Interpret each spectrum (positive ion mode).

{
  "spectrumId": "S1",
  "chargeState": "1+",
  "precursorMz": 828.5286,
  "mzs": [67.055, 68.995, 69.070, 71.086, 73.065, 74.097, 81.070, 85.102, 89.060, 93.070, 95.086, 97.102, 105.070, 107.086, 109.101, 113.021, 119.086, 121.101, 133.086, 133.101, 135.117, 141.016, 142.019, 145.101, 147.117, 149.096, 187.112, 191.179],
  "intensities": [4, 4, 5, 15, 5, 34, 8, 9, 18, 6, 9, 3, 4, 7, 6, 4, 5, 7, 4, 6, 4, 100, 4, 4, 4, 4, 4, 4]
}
Small ions: 109.101 C8H13+, 107.086 C8H11+, 95.086 C7H11+, 93.070 C7H9+, 89.060 C4H9O2+, 85.102 C6H13+, 81.070 C6H9+, 74.097 C4H12N+. Commonly read as 89.060 (polyethylene glycol unit), though other structures fit. Eluted at 613 s.

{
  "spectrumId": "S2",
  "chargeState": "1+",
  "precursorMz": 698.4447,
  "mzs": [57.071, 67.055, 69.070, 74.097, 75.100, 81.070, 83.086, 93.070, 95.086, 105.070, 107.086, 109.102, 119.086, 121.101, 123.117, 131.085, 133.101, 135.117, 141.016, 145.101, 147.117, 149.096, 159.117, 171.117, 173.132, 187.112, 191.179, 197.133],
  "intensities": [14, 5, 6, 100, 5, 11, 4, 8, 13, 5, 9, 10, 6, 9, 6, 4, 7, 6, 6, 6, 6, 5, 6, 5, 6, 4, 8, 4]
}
Small ions: 119.086 C9H11+, 109.102 C8H13+, 107.086 C8H11+, 105.070 C8H9+, 95.086 C7H11+, 93.070 C7H9+, 81.070 C6H9+. Eluted at 613 s.

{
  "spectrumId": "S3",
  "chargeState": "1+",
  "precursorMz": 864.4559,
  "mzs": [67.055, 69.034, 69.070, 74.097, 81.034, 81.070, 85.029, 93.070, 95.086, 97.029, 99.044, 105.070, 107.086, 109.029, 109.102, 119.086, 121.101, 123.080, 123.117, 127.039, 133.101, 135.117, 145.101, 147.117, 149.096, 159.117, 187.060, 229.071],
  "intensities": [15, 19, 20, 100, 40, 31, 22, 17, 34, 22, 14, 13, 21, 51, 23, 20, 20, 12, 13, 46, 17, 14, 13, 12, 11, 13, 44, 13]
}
Small ions: 127.039 C6H7O3+, 123.080 C8H11O+, 119.086 C9H11+, 109.102 C8H13+, 109.029 C6H5O2+, 107.086 C8H11+, 105.070 C8H9+, 99.044 C5H7O2+, 97.029 C5H5O2+, 95.086 C7H11+, 93.070 C7H9+, 85.029 C4H5O2+, 81.070 C6H9+, 81.034 C5H5O+, 74.097 C4H12N+. Eluted at 614 s.

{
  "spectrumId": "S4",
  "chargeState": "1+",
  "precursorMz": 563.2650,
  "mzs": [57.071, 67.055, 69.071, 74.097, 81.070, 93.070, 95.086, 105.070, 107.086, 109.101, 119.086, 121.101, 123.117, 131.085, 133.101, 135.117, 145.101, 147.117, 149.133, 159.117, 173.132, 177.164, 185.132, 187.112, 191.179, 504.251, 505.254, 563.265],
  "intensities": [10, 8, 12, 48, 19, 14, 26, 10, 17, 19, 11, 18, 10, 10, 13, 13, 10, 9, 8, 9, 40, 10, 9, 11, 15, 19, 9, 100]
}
Candidate ion formulas, none certain: C21H43N2O15+ (score 0.32, explains 86%). Small ions: 149.133 C11H17+, 119.086 C9H11+, 109.101 C8H13+, 107.086 C8H11+, 105.070 C8H9+, 95.086 C7H11+, 93.070 C7H9+, 81.070 C6H9+, 74.097 C4H12N+. Eluted at 609 s.

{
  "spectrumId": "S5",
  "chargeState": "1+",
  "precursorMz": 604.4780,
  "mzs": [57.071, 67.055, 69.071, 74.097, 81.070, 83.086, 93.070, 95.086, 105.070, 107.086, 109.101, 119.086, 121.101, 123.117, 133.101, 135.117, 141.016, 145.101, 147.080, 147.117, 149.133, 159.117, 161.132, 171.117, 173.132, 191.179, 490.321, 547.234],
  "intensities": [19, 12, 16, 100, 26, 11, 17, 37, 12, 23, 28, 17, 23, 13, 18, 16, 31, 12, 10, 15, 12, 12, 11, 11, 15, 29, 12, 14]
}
Small ions: 161.132 C12H17+, 149.133 C11H17+, 119.086 C9H11+, 109.101 C8H13+, 107.086 C8H11+, 105.070 C8H9+, 95.086 C7H11+, 93.070 C7H9+, 83.086 C6H11+, 81.070 C6H9+. Eluted at 612 s.

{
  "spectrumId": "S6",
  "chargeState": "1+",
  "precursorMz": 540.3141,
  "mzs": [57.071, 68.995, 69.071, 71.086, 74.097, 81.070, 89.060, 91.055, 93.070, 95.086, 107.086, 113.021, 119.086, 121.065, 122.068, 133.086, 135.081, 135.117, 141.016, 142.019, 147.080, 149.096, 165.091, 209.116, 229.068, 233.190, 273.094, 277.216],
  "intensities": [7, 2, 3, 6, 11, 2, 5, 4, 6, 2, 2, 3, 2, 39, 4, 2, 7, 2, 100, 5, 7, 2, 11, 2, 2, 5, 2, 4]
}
Candidate ion formulas, none certain: C26H47NNaO9+ (score 0.15, explains 72%). Small ions: 135.081 C9H11O+, 121.065 C8H9O+, 93.070 C7H9+, 89.060 C4H9O2+. Eluted at 613 s.

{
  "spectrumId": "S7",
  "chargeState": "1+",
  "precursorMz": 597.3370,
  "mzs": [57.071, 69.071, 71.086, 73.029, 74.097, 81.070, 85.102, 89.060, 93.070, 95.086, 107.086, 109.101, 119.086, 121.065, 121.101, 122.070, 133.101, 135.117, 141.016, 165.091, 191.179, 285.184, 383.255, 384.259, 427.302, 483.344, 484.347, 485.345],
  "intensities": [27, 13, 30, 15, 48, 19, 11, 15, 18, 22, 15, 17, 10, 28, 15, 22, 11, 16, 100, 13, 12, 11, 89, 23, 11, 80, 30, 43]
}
Small ions: 121.065 C8H9O+, 119.086 C9H11+, 109.101 C8H13+, 107.086 C8H11+, 95.086 C7H11+, 93.070 C7H9+, 89.060 C4H9O2+, 85.102 C6H13+, 81.070 C6H9+. Commonly read as 89.060 (polyethylene glycol unit), though other structures fit. Eluted at 611 s.

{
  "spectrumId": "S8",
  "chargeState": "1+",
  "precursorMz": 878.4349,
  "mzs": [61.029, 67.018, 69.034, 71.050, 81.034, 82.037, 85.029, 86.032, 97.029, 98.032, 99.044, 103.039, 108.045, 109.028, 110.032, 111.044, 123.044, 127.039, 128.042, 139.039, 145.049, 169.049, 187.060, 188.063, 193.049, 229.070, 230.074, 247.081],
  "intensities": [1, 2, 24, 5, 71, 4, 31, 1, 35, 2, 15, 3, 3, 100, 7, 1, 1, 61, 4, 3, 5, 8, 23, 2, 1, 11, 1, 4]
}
Small ions: 145.049 C6H9O4+, 127.039 C6H7O3+, 109.028 C6H5O2+, 99.044 C5H7O2+, 97.029 C5H5O2+, 85.029 C4H5O2+, 81.034 C5H5O+. Eluted at 608 s.

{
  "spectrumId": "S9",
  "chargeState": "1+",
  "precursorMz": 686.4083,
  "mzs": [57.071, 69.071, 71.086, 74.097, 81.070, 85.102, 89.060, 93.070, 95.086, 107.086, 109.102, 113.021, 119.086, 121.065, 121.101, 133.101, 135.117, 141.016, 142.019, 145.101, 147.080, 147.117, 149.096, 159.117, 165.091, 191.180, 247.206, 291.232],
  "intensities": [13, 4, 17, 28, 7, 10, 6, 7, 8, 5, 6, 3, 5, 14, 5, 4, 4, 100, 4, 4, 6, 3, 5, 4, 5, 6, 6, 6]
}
Small ions: 121.065 C8H9O+, 109.102 C8H13+, 107.086 C8H11+, 95.086 C7H11+, 93.070 C7H9+, 89.060 C4H9O2+, 85.102 C6H13+, 81.070 C6H9+. Eluted at 612 s.

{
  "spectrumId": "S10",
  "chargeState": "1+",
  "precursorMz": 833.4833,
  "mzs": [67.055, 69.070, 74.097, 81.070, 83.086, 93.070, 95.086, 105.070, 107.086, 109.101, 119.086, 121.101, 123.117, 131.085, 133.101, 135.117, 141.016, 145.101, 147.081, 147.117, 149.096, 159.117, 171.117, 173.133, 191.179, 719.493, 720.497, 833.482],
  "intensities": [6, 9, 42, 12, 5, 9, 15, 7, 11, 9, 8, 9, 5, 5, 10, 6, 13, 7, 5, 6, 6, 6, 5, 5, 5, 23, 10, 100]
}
Small ions: 119.086 C9H11+, 109.101 C8H13+, 107.086 C8H11+, 105.070 C8H9+, 95.086 C7H11+, 93.070 C7H9+, 83.086 C6H11+, 81.070 C6H9+, 74.097 C4H12N+. Eluted at 613 s.

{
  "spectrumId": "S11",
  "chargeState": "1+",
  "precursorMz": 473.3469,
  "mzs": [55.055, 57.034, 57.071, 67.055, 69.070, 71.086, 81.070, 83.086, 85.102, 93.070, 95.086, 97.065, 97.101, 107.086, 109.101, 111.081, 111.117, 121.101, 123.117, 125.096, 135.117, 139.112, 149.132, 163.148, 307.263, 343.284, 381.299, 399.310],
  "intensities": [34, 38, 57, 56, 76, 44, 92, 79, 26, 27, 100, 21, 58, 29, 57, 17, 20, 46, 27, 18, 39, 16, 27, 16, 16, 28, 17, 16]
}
Best ion formula, uncertain: C26H49O7+. Eluted at 610 s.
Fragment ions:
399.310 C23H43O5+
381.299 C23H41O4+
343.284 C20H39O4+
307.263 C20H35O2+
163.148 C12H19+
149.132 C11H17+
139.112 C9H15O+
125.096 C8H13O+
111.117 C8H15+
111.081 C7H11O+
109.101 C8H13+
107.086 C8H11+
97.101 C7H13+
97.065 C6H9O+
95.086 C7H11+
93.070 C7H9+
85.102 C6H13+
83.086 C6H11+
81.070 C6H9+
71.086 C5H11+
69.070 C5H9+
67.055 C5H7+
57.071 C4H9+
57.034 C3H5O+
55.055 C4H7+

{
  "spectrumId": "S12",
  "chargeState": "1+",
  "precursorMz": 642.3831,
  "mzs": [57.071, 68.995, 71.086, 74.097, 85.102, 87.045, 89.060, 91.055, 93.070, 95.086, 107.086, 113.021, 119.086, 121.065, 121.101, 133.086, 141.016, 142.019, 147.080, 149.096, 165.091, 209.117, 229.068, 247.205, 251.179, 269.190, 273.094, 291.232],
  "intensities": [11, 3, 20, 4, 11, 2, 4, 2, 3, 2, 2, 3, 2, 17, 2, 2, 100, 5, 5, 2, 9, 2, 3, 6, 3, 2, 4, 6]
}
Small ions: 121.065 C8H9O+, 85.102 C6H13+. Eluted at 612 s.

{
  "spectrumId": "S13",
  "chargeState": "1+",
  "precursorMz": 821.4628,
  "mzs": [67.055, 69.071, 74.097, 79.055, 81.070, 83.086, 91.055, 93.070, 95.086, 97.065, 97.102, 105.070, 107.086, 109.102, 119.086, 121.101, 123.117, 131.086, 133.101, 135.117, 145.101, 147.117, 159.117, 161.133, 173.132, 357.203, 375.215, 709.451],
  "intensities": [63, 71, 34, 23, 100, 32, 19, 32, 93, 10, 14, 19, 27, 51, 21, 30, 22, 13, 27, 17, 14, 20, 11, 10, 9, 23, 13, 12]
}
Small ions: 161.133 C12H17+, 119.086 C9H11+, 109.102 C8H13+, 107.086 C8H11+, 105.070 C8H9+, 97.102 C7H13+, 97.065 C6H9O+, 95.086 C7H11+, 93.070 C7H9+, 91.055 C7H7+, 83.086 C6H11+, 81.070 C6H9+, 79.055 C6H7+. Commonly read as 91.055 (benzyl or tropylium), though other structures fit. Eluted at 607 s.

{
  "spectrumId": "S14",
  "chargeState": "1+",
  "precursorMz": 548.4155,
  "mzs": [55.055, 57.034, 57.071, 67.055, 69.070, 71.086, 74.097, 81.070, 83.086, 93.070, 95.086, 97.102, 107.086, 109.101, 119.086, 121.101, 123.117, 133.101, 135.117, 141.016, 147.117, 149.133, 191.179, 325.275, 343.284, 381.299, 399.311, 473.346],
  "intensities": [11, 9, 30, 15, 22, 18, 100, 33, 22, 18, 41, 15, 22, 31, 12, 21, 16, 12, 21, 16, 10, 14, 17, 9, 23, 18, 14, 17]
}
Small ions: 149.133 C11H17+, 119.086 C9H11+, 109.101 C8H13+, 107.086 C8H11+, 97.102 C7H13+, 95.086 C7H11+, 93.070 C7H9+, 83.086 C6H11+, 81.070 C6H9+, 74.097 C4H12N+, 71.086 C5H11+. Eluted at 612 s.

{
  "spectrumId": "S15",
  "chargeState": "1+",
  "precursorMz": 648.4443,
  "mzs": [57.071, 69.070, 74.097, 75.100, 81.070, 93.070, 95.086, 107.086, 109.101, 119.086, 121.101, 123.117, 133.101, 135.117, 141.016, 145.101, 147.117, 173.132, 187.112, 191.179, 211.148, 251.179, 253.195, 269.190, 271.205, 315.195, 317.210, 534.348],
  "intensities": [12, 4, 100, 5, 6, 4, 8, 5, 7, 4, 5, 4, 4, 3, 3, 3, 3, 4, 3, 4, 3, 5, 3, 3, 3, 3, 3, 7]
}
Candidate ion formulas, none certain: C35H63NNaO8+ (score 0.13, explains 77%). Small ions: 109.101 C8H13+, 95.086 C7H11+, 81.070 C6H9+, 74.097 C4H12N+. Eluted at 611 s.

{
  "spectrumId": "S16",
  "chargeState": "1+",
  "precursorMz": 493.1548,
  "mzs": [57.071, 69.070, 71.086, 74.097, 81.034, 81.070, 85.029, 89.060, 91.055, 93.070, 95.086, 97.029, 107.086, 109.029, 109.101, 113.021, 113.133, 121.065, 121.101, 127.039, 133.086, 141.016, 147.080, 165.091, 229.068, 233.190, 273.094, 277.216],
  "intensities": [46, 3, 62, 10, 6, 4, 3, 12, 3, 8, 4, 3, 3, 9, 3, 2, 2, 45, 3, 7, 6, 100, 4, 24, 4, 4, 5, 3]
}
Best ion formula, uncertain: C20H29O14+. Another ion of the same compound would help confirm this. Eluted at 610 s.
Fragment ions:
165.091 C10H13O2+
127.039 C6H7O3+
121.065 C8H9O+
109.029 C6H5O2+
95.086 C7H11+
93.070 C7H9+
89.060 C4H9O2+
81.034 C5H5O+
71.086 C5H11+
57.071 C4H9+

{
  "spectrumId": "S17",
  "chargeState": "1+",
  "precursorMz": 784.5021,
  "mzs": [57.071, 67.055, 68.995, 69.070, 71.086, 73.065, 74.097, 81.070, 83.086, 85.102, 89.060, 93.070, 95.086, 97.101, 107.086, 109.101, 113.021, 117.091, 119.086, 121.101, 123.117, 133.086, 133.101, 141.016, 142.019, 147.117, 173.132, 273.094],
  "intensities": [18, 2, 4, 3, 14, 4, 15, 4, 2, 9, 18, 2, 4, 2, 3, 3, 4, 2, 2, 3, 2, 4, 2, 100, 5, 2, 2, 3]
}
Small ions: 89.060 C4H9O2+, 85.102 C6H13+, 74.097 C4H12N+, 71.086 C5H11+. Commonly read as 89.060 (polyethylene glycol unit), though other structures fit. Eluted at 614 s.

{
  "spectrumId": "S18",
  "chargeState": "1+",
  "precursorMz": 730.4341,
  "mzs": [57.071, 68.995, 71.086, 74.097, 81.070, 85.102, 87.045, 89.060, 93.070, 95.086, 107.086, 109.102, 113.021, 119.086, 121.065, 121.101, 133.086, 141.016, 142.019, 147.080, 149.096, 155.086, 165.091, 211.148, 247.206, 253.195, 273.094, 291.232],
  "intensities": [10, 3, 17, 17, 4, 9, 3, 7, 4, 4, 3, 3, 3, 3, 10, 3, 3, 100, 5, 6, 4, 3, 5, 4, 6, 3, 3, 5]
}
Candidate ion formulas, none certain: C35H65NNaO13+ (score 0.08, explains 76%). Small ions: 165.091 C10H13O2+, 121.065 C8H9O+, 89.060 C4H9O2+, 85.102 C6H13+. Eluted at 610 s.

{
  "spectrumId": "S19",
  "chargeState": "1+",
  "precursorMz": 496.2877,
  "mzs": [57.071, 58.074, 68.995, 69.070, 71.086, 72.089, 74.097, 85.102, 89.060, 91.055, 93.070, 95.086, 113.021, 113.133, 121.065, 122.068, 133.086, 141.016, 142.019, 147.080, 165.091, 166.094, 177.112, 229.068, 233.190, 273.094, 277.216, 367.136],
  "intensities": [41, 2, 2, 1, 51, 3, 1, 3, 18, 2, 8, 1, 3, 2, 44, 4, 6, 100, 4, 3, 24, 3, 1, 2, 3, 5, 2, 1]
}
Candidate ion formulas, none certain: C24H43NNaO8+ (score 0.12, explains 77%). Small ions: 121.065 C8H9O+, 93.070 C7H9+, 89.060 C4H9O2+, 71.086 C5H11+. Commonly read as 89.060 (polyethylene glycol unit), though other structures fit. Eluted at 610 s.

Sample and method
Source given for the study: environmental samples
Acquired on: Q Exactive HF
Preparation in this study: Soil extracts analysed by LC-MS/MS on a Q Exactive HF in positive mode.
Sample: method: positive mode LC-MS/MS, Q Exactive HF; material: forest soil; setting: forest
Data set: Tuebingen Forest Soil Meta-Metabolome
Keywords: Soil, Meta-Metabolome
